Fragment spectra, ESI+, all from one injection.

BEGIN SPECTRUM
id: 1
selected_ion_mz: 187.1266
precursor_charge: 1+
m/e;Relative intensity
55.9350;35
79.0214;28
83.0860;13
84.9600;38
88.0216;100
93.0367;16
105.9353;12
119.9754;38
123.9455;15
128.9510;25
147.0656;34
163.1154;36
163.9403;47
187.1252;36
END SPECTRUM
Best ion formula, uncertain: C9H19N2S+. This spectrum alone may not be enough to confirm it. Much of the strong signal is not assigned to this ion. RT 94 s.

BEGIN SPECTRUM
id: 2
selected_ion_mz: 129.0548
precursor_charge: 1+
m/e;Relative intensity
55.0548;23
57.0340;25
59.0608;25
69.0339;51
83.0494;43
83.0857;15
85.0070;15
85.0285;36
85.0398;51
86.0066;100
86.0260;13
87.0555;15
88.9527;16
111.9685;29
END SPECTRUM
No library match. No formula scored well. Losses from the precursor: CH2O2 to 83.0494, C2H4O2 to 69.0339, C2H2O3 to 55.0548. RT 95 s.

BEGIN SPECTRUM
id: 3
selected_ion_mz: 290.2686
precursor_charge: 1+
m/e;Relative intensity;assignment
80.9480;12;
118.0865;12;C5H12NO2+ (loss of C11H24O)
228.2327;39;C14H30NO+ (loss of C2H6O2)
290.2689;100;C16H36NO3+ (precursor)
END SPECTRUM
Best ion formula, uncertain: C16H36NO3+. Confidence 0.61. RT 95 s.
Possible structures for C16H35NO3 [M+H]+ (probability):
  N,N-bis(2-hydroxyethyl)dodecan-1-amine oxide, CCCCCCCCCCCC[N+]([O-])(CCO)CCO: 11%
  not listed: 89%

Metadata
MS platform: Q Exactive
Run type: blank
Method: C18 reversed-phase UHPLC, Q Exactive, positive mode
Data set: EMP 500 Metabolomics
MassIVE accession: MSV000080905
